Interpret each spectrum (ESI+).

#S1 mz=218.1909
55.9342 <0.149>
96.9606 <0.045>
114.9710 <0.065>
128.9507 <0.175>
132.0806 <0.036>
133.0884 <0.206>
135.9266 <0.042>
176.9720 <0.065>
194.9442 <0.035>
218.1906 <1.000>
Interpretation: Likely formula C15H23N ([M+H]+, ion C15H24N+). RT 404 s.

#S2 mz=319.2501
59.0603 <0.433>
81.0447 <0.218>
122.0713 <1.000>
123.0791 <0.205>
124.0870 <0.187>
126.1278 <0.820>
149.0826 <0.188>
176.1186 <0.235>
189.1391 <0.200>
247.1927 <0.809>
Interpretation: Low-mass fragments fit 126.1278 C8H16N+, 122.0713 C6H8N3+, 59.0603 C2H7N2+. Formula candidates: C18H31N4O+ (score 0.85, explains 91%). Top candidate: [M+H]+ of C18H30N4O. RT 414 s.

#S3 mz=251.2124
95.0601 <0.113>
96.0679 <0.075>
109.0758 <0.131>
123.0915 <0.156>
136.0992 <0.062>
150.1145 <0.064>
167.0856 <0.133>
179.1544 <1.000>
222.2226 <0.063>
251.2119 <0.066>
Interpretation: Low-mass fragments fit 123.0915 C7H11N2+, 109.0758 C6H9N2+, 95.0601 C5H7N2+. Formula candidates: C15H27N2O+ (score 0.62, explains 73%). Top candidate: [M+H]+ of C15H26N2O. RT 419 s.

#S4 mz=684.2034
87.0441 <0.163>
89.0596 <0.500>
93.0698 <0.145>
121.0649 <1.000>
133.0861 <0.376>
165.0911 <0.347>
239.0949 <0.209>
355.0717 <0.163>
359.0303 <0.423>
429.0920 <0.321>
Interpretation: Low-mass fragments fit 133.0861 C6H13O3+, 121.0649 C8H9O+, 89.0596 C4H9O2+. Commonly read as 133.0861 (polyethylene glycol unit), 89.0596 (polyethylene glycol unit), though other structures fit. RT 425 s.

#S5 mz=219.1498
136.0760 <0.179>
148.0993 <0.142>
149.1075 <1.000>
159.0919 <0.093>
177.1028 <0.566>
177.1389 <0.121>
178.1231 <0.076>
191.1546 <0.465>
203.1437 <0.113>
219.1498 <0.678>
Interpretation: Neutral losses: CO to 191.1546, C2H2O to 177.1389, C3H6 to 177.1028. Likely formula C13H18N2O ([M+H]+, ion C13H19N2O+). (p = 0.73). RT 437 s.
Chance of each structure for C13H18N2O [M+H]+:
- 2-methyl-N-[4-(propan-2-ylamino)phenyl]-2-propenamide, C=C(C)C(=O)Nc1ccc(NC(C)C)cc1 28%
- something else 72%

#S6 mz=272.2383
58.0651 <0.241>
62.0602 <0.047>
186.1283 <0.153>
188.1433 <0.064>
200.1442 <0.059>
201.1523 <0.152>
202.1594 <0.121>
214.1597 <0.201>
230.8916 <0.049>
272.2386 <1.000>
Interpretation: Low-mass fragments fit 58.0651 C3H8N+. Formula candidates: C19H30N+ (score 0.86, explains 54%). RT 438 s.

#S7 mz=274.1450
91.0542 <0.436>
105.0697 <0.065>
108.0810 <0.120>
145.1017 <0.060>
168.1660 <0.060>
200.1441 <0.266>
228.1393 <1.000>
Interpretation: Neutral losses: CH2O2 to 228.1393, C2H2O3 to 200.1441. Composition C16H20NO3+; not identified further. RT 441 s.

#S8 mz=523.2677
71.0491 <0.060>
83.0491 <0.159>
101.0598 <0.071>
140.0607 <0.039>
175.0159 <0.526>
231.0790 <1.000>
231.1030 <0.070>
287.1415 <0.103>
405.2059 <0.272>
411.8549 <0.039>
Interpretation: Low-mass fragments fit 101.0598 C5H9O2+, 83.0491 C5H7O+, 71.0491 C4H7O+. RT 459 s.

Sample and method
Organism: Escherichia coli
Mass spectrometer: Orbitrap ID-X
Sample: extract: butanol; genotype: empty vector control; method: Orbitrap ID-X LC-MS/MS
Project: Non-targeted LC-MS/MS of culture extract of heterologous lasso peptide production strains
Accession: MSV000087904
